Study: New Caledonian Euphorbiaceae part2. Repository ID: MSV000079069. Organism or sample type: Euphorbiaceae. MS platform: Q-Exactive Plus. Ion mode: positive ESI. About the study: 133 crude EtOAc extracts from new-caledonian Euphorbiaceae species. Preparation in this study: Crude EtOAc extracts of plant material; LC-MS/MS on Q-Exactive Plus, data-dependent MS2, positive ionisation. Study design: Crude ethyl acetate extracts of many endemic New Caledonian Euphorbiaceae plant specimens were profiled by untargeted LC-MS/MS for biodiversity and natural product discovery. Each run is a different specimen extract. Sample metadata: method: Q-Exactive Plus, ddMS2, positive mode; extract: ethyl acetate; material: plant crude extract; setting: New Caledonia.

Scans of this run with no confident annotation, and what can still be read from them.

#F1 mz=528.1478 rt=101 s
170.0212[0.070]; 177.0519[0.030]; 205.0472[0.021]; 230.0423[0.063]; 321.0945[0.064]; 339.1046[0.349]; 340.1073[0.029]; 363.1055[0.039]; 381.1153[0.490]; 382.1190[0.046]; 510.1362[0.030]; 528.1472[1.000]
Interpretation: No confident formula. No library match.

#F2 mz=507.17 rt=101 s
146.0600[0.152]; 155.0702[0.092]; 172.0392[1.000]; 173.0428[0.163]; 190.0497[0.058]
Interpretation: Fragments with one fitting formula: 155.0702 C8H11O3+. No confident formula. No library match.

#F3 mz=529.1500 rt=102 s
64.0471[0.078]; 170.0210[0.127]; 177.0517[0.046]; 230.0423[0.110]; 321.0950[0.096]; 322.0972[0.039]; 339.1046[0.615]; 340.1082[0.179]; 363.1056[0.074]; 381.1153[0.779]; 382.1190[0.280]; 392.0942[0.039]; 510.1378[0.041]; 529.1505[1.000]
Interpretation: C24H27NNaO11+; most likely C24H27NO11 as [M+Na]+. No structure assigned. The selected precursor is its M+1 isotope peak.

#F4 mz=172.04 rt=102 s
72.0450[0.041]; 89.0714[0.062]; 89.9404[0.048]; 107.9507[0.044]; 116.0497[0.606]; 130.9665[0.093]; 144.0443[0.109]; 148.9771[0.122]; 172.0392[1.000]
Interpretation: Fragments with one fitting formula: 144.0443 C9H6NO+, 116.0497 C8H6N+. No confident formula. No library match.

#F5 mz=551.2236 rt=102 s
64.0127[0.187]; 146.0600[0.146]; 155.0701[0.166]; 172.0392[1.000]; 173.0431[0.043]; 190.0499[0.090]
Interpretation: Fragments with one fitting formula: 155.0701 C8H11O3+. No confident formula. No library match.

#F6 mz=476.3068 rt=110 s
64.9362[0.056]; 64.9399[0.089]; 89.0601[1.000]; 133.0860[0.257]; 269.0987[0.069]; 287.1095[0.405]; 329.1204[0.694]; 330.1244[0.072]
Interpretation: Fragments with one fitting formula: 89.0601 C4H9O2+. Commonly read as 89.0601 (polyethylene glycol unit), though other structures fit. No confident formula. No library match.

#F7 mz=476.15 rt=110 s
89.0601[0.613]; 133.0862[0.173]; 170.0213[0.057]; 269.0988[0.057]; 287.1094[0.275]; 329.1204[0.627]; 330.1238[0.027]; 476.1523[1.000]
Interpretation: Fragments with one fitting formula: 89.0601 C4H9O2+. Commonly read as 89.0601 (polyethylene glycol unit), though other structures fit. No confident formula. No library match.

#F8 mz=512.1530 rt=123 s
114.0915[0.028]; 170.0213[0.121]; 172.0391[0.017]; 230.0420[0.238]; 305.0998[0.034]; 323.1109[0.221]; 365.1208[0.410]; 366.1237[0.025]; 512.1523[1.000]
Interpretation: Fragments with one fitting formula: 114.0915 C6H12NO+. No confident formula. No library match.

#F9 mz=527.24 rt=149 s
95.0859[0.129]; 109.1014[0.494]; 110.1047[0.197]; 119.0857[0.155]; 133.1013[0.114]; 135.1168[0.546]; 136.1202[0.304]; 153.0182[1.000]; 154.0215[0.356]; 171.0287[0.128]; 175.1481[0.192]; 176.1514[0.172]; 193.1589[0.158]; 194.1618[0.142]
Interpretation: Tentatively CC1=C(CCC(C)OC2OC(COC(=O)c3cc(O)c(O)c(O)c3)C(O)C(O)C2O)C(C)(C)CC(=O)C1 or a related isomer (C26H36O11, [M+H]+). The selected precursor is its M+2 isotope peak.

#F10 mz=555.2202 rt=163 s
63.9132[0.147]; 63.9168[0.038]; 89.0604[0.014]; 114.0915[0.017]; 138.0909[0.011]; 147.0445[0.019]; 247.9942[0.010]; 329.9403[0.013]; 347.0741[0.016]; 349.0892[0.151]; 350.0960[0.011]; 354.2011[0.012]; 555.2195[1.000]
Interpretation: Fragments with one fitting formula: 114.0915 C6H12NO+, 89.0604 C4H9O2+. No confident formula. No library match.

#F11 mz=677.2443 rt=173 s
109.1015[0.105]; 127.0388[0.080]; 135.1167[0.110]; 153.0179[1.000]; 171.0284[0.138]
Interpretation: Fragments with one fitting formula: 135.1167 C10H15+, 127.0388 C6H7O3+, 109.1015 C8H13+. No confident formula. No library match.

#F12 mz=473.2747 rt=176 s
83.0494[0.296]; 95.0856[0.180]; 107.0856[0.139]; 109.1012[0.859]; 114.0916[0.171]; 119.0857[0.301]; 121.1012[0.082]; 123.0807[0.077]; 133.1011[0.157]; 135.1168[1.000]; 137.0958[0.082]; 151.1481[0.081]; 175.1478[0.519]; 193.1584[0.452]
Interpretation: Fragments with one fitting formula: 151.1481 C11H19+, 137.0958 C9H13O+, 135.1168 C10H15+, 123.0807 C8H11O+, 119.0857 C9H11+, 114.0916 C6H12NO+, 109.1012 C8H13+, 107.0856 C8H11+, 95.0856 C7H11+, 83.0494 C5H7O+. No confident formula. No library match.

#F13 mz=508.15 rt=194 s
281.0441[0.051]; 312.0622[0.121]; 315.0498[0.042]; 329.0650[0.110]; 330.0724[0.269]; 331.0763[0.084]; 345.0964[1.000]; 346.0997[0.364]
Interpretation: No confident formula. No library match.

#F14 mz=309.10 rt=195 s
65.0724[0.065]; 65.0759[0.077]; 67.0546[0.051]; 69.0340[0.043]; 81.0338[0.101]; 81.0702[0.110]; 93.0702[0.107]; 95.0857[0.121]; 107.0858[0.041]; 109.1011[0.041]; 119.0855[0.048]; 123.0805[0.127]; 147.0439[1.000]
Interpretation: Fragments with one fitting formula: 123.0805 C8H11O+, 95.0857 C7H11+, 93.0702 C7H9+, 81.0702 C6H9+, 81.0338 C5H5O+, 67.0546 C5H7+. No confident formula. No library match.

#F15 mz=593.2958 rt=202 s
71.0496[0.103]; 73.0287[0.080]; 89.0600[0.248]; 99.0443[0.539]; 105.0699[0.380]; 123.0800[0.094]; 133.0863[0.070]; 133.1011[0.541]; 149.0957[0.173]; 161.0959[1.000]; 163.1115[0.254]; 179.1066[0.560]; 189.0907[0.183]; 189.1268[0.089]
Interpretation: Fragments with one fitting formula: 161.0959 C11H13O+, 105.0699 C8H9+, 99.0443 C5H7O2+, 89.0600 C4H9O2+, 73.0287 C3H5O2+, 71.0496 C4H7O+. Commonly read as 89.0600 (polyethylene glycol unit), though other structures fit. No confident formula. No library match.

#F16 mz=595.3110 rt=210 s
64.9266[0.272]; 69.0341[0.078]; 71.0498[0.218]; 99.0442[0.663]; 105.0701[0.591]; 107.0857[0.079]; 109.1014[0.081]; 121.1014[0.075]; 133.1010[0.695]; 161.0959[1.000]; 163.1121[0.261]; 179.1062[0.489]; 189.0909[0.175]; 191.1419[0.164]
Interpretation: Fragments with one fitting formula: 163.1121 C11H15O+, 161.0959 C11H13O+, 109.1014 C8H13+, 107.0857 C8H11+, 105.0701 C8H9+, 99.0442 C5H7O2+, 71.0498 C4H7O+, 69.0341 C4H5O+. No confident formula. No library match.

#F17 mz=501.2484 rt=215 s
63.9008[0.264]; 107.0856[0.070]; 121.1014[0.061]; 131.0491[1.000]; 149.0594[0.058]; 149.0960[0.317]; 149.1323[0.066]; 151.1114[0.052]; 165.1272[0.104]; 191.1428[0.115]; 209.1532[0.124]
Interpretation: Fragments with one fitting formula: 165.1272 C11H17O+, 149.1323 C11H17+, 149.0960 C10H13O+, 131.0491 C9H7O+, 107.0856 C8H11+. No confident formula. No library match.

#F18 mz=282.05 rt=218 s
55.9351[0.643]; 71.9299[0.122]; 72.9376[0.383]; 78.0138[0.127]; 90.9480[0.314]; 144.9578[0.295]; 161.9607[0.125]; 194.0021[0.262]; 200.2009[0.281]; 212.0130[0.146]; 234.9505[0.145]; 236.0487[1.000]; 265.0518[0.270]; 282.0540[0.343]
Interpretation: No confident formula. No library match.

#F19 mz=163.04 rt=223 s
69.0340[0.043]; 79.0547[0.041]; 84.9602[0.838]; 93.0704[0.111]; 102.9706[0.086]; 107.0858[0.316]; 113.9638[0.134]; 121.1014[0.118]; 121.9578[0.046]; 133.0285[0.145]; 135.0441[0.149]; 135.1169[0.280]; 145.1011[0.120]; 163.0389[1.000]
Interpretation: Fragments with one fitting formula: 69.0340 C4H5O+. No confident formula. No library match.

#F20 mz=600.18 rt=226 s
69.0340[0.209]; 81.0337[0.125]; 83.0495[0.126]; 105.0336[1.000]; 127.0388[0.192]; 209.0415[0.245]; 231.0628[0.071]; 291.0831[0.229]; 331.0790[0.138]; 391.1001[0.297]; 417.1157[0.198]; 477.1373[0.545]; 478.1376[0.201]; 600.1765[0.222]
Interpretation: Fragments with one fitting formula: 127.0388 C6H7O3+, 83.0495 C5H7O+, 81.0337 C5H5O+, 69.0340 C4H5O+. No confident formula. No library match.

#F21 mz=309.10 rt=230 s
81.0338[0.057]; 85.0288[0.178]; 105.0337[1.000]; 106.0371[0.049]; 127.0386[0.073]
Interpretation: Fragments with one fitting formula: 85.0288 C4H5O2+, 81.0338 C5H5O+. No confident formula. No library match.

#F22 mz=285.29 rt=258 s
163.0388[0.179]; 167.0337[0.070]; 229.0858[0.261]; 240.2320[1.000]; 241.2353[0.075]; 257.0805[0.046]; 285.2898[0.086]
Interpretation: No confident formula. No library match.

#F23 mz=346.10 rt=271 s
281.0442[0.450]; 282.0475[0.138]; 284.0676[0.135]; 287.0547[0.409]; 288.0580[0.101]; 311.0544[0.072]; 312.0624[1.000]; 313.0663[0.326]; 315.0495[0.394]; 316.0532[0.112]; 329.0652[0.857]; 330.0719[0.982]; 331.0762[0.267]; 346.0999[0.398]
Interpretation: Best ion formula, uncertain: C18H17O7+. The selected precursor is its M+1 isotope peak.

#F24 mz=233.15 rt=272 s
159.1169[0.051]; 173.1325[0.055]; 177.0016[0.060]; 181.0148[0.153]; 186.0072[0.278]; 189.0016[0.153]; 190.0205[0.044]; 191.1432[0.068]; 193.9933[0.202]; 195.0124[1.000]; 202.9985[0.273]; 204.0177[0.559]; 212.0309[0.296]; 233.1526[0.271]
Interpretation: No confident formula. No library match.

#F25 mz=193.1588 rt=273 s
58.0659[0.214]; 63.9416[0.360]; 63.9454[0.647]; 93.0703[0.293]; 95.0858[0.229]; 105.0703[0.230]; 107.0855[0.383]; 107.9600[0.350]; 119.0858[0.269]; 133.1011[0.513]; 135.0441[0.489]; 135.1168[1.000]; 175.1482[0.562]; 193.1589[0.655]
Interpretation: Fragments with one fitting formula: 135.1168 C10H15+, 119.0858 C9H11+, 107.0855 C8H11+, 105.0703 C8H9+, 95.0858 C7H11+, 93.0703 C7H9+. No confident formula. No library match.

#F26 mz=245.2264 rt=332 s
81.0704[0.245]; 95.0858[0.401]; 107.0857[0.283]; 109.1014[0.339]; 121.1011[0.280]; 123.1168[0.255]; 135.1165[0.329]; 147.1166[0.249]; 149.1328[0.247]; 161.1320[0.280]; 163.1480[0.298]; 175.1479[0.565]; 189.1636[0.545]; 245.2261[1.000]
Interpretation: Fragments with one fitting formula: 163.1480 C12H19+, 149.1328 C11H17+, 147.1166 C11H15+, 123.1168 C9H15+, 109.1014 C8H13+, 107.0857 C8H11+, 95.0858 C7H11+, 81.0704 C6H9+. No confident formula. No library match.

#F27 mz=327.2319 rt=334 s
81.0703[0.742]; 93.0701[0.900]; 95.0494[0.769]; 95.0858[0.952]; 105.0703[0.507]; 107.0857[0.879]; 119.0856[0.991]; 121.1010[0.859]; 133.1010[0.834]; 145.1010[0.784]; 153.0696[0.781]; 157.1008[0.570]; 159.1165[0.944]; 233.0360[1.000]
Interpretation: Fragments with one fitting formula: 145.1010 C11H13+, 119.0856 C9H11+, 107.0857 C8H11+, 105.0703 C8H9+, 95.0858 C7H11+, 95.0494 C6H7O+, 93.0701 C7H9+, 81.0703 C6H9+. No confident formula. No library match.

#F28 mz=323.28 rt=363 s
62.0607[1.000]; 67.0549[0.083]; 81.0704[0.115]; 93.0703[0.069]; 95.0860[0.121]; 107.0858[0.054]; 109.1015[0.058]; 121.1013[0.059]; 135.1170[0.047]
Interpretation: Fragments with one fitting formula: 109.1015 C8H13+, 107.0858 C8H11+, 95.0860 C7H11+, 93.0703 C7H9+, 81.0704 C6H9+. No confident formula. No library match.

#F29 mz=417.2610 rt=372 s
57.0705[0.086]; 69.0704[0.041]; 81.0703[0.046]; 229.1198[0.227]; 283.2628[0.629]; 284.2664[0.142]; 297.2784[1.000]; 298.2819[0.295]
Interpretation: Fragments with one fitting formula: 57.0705 C4H9+. No confident formula. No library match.
